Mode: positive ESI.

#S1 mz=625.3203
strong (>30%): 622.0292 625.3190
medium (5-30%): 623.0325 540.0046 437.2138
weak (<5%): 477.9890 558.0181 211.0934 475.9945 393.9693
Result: Tentative composition C30H50NaO12+. This scan alone may not settle the call. Some main peaks are unassigned, so the spectrum may be mixed. Retention 5.8 min.

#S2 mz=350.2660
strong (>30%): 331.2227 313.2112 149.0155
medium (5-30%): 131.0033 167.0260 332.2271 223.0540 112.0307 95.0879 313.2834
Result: Tentative composition C19H37NNaO3+. Another ion of the same compound would help confirm this. Some main peaks are unassigned, so the spectrum may be mixed. Retention 8.0 min.

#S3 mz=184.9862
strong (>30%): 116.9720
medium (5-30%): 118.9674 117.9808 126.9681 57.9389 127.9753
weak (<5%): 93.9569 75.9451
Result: Reads as inorganic or metal-containing ion. Estimated probability 0.80. Retention 10.5 min.

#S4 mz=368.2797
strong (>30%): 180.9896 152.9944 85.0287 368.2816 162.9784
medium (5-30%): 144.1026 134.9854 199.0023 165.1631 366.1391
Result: Tentative composition C21H38NO4+. Some main peaks are unassigned, so the spectrum may be mixed. Retention 5.8 min.

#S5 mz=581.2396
strong (>30%): 508.2117 [C32H30NO5+ (CH3N3O lost)] 581.2399 [C33H33N4O6+ precursor] 509.2160 566.2220
medium (5-30%): 297.1242 [C17H17N2O3+] 449.1986 285.1227 [C16H17N2O3+] 510.2238 568.2322 [C32H32N4O6+•] 567.2233
Result: C33H33N4O6+; most likely C33H32N4O6 as [M+H]+. No structure assigned. Class: Tetrapyrroles and derivatives. Estimated probability 0.78. Retention 5.8 min.

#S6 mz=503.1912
strong (>30%): 149.0599 [C9H9O2+]
medium (5-30%): 105.0337 [C7H5O+] 150.0627 501.3400
weak (<5%): 282.0824 337.1255 501.3038 355.2135 373.2343 193.0863
Result: C26H31O10+; most likely C26H30O10 as [M+H]+. No structure assigned. This scan alone may not settle the call. Estimated probability 0.73. Retention 6.2 min.
Possible structures for C26H30O10 [M+H]+ (probability): O=C(CCC(=O)OCCOCCOC(=O)c1ccccc1)OCCOCCOC(=O)c1ccccc1 (in silico): 11%; other: 89%

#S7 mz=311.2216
strong (>30%): 149.0591 [C9H9O2+] 293.2108 [C18H29O3+ (H2O lost)] 105.0336 [C7H5O+]
medium (5-30%): 109.1006 [C8H13+] 294.2155
weak (<5%): 215.0232 95.0868 107.0852 [C8H11+] 81.0710 121.1024
Result: C18H31O4+; most likely C18H30O4 as [M+H]+. No structure assigned. Estimated probability 0.88. Retention 6.3 min.

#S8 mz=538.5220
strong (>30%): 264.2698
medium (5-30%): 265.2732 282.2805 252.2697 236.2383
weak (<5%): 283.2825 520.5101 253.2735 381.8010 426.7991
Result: Composition C34H68NO3+; not identified further. Retention 10.9 min.

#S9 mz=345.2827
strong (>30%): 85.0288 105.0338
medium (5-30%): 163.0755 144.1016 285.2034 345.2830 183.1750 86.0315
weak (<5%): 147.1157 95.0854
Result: Tentative composition C19H38NO4+. The selected precursor is its M+1 isotope peak. Estimated probability 0.54. Retention 5.7 min.

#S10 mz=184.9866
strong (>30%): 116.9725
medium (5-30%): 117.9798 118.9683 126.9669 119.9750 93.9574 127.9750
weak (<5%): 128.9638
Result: Reads as inorganic or metal-containing ion. Estimated probability 0.80. Retention 10.4 min.

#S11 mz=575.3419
strong (>30%): 227.1270 [C12H19O4+] 337.1050 189.1113 [C9H17O4+] 387.2385 [C20H35O7+] 125.0961 [C8H13O+] 261.1097 369.2267 [C20H33O6+] 171.1013 [C9H15O3+] 245.1386 [C12H21O5+]
medium (5-30%): 415.2332 [C21H35O8+]
Result: Tentative composition C29H51O11+. Retention 5.7 min.

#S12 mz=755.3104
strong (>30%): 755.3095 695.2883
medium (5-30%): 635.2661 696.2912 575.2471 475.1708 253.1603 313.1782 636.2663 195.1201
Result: Losses from the precursor: C2H4O2 to 695.2883, C6H12O6 to 575.2471. Retention 5.6 min.

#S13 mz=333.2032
strong (>30%): 149.0594 [C9H9O2+] 105.0337 [C7H5O+]
medium (5-30%): 150.0633 333.2029 [C18H30NaO4+ precursor] 331.1887
weak (<5%): 106.0372
Result: Tentative composition C18H30NaO4+. Another ion of the same compound would help confirm this. Estimated probability 0.74. Retention 6.4 min.

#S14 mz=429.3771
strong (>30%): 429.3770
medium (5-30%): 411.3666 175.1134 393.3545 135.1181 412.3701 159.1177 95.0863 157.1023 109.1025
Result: Losses from the precursor: H2O to 411.3666. Retention 9.4 min.

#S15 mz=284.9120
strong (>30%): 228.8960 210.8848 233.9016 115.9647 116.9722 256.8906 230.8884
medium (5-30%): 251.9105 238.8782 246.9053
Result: Reads as inorganic or metal-containing ion. Estimated probability 0.80. Retention 10.7 min.

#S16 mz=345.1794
strong (>30%): 105.0334 [C7H5O+] 163.0751 [C10H11O2+]
medium (5-30%): 345.1778 [C15H31NaO5P+ precursor] 164.0784 289.1237 106.0364
weak (<5%): 275.1495 125.0938
Result: C15H31NaO5P+; most likely C15H31O5P as [M+Na]+. No structure assigned. This scan alone may not settle the call. Estimated probability 0.72. Retention 6.5 min.
Possible structures for C15H31O5P [M+Na]+ (probability): butyl 3-dibutoxyphosphorylpropanoate, CCCCOC(=O)CCP(=O)(OCCCC)OCCCC: 33%; butyl 2-dibutoxyphosphorylpropanoate, CCCCOC(=O)C(C)P(=O)(OCCCC)OCCCC: 5%; other: 62%

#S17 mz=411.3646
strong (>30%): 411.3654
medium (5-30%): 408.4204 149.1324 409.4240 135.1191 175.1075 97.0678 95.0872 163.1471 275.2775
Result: Fragments with one fitting formula: 149.1324 C11H17+. Retention 10.5 min.

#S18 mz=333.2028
strong (>30%): 149.0595 [C9H9O2+]
medium (5-30%): 105.0328 [C7H5O+] 150.0633 333.2035 [C18H30NaO4+ precursor] 331.1866
weak (<5%): 247.0853 95.0862
Result: Tentative composition C18H30NaO4+. Another ion of the same compound would help confirm this. Estimated probability 0.89. Retention 6.0 min.

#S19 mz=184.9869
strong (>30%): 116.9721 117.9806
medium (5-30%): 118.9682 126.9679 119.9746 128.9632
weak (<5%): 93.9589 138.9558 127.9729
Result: Reads as inorganic or metal-containing ion. Estimated probability 0.80. Retention 10.6 min.

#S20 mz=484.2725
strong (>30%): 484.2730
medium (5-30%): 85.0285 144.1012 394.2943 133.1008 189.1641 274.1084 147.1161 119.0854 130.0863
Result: Fragments with one fitting formula: 147.1161 C11H15+, 133.1008 C10H13+, 130.0863 C6H12NO2+, 119.0854 C9H11+, 85.0285 C4H5O2+. Retention 5.6 min.

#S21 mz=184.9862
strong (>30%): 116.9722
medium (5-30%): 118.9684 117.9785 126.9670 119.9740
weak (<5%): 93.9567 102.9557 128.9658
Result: Reads as inorganic or metal-containing ion. Estimated probability 0.80. Retention 10.6 min.

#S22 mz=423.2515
strong (>30%): 180.9899 [C4H6O6P+] 152.9947 [C3H6O5P+]
medium (5-30%): 162.9797 [C4H4O5P+] 134.9844 [C3H4O4P+] 198.9975 421.2251 137.1319 [C10H17+]
Result: [M+H]+ of C20H39O7P; best candidate, uncertain: dibutyl 2-dibutoxyphosphorylbutanedioate, CCCCOC(=O)CC(C(=O)OCCCC)P(=O)(OCCCC)OCCCC. Estimated probability 0.63. Retention 11.1 min.
Possible structures for C20H39O7P [M+H]+ (probability): dibutyl 2-dibutoxyphosphorylbutanedioate, CCCCOC(=O)CC(C(=O)OCCCC)P(=O)(OCCCC)OCCCC: 63%; other: 37%

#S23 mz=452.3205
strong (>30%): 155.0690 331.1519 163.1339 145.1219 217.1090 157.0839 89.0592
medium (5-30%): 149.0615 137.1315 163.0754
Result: Composition C22H46NO8+; not identified further. This scan alone may not settle the call. Retention 6.7 min.

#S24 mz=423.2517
strong (>30%): 180.9898 [C4H6O6P+] 152.9952 [C3H6O5P+] 162.9795 [C4H4O5P+]
medium (5-30%): 198.9990 134.9848 [C3H4O4P+] 237.0560
weak (<5%): 421.2561 169.0138
Result: [M+H]+ of C20H39O7P; best candidate, uncertain: dibutyl 2-dibutoxyphosphorylbutanedioate, CCCCOC(=O)CC(C(=O)OCCCC)P(=O)(OCCCC)OCCCC. Estimated probability 0.64. Retention 10.5 min.
Possible structures for C20H39O7P [M+H]+ (probability): dibutyl 2-dibutoxyphosphorylbutanedioate, CCCCOC(=O)CC(C(=O)OCCCC)P(=O)(OCCCC)OCCCC: 64%; other: 36%

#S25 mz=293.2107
strong (>30%): 293.2108 [C18H29O3+ precursor] 151.1126 [C10H15O+]
medium (5-30%): 95.0490 [C6H7O+] 121.0645 [C8H9O+] 197.0103
weak (<5%): 165.1290 215.0214 133.1028 149.0929 91.0559
Result: Composition C18H29O3+; not identified further. This scan alone may not settle the call. Estimated probability 0.97. Retention 6.3 min.
Possible structures for C18H28O3 [M+H]+ (probability): FA 18:4+1O, CCC=CCC1C(=O)C=CC1CCCCCCCC(=O)O: 6%; 8-[5-[(E)-hex-1-enyl]furan-2-yl]octanoic acid, CCCCC=Cc1ccc(CCCCCCCC(=O)O)o1: 5%; other: 89%

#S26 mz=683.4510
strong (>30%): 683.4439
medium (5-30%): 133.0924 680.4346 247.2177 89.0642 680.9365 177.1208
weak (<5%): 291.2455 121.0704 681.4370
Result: No confident match or formula. Retention 7.0 min.

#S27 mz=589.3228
strong (>30%): 227.1269 [C12H19O4+] 189.1118 [C9H17O4+] 245.1395 351.2143 125.0955 [C8H13O+] 337.1044 397.2220 [C21H33O7+]
medium (5-30%): 589.3245 [C29H49O12+ precursor] 213.1125 [C11H17O4+] 133.0863 [C6H13O3+]
Result: Tentative composition C29H49O12+. Retention 5.7 min.

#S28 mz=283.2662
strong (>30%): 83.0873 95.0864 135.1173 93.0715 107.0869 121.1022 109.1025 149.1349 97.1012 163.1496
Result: Not annotated. Retention 8.6 min.

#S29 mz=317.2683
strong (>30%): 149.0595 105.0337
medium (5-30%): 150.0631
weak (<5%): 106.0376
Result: C18H37O4+; most likely C18H36O4 as [M+H]+. No structure assigned. Retention 6.3 min.

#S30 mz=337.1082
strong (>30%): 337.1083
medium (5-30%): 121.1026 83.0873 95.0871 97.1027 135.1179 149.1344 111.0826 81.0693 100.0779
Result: Fragments with one fitting formula: 81.0693 C6H9+. Retention 9.2 min.

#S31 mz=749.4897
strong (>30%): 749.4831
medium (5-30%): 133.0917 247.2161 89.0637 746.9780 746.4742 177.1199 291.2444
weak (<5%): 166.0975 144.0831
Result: Fragments with one fitting formula: 166.0975 C8H12N3O+. Retention 7.0 min.

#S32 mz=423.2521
strong (>30%): 180.9901 [C4H6O6P+] 152.9941 [C3H6O5P+] 162.9786 [C4H4O5P+]
medium (5-30%): 198.9998 [C4H8O7P+] 134.9845 [C3H4O4P+] 109.1020 [C8H13+] 145.1032 121.0991 135.1196
Result: [M+H]+ of C20H39O7P; best candidate, uncertain: dibutyl 2-dibutoxyphosphorylbutanedioate, CCCCOC(=O)CC(C(=O)OCCCC)P(=O)(OCCCC)OCCCC. Estimated probability 0.63. Retention 10.5 min.
Possible structures for C20H39O7P [M+H]+ (probability): dibutyl 2-dibutoxyphosphorylbutanedioate, CCCCOC(=O)CC(C(=O)OCCCC)P(=O)(OCCCC)OCCCC: 63%; other: 37%

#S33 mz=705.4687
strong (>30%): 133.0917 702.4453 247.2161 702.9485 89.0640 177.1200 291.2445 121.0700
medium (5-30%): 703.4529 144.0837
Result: No confident match or formula. Retention 7.0 min.

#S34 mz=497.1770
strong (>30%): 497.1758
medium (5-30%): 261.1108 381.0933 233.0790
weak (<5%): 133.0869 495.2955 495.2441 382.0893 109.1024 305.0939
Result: C25H30NaO9+; most likely C25H30O9 as [M+Na]+. No structure assigned. Retention 5.6 min.

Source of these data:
Sample origin: Homo sapiens
Mass spectrometer: maXis
Preparation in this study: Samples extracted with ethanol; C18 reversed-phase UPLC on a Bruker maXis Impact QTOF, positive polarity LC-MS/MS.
Material: feces
Clinical group: healthy late preterm infant
Method: C18 RP-UPLC maXis Impact positive mode
Keywords: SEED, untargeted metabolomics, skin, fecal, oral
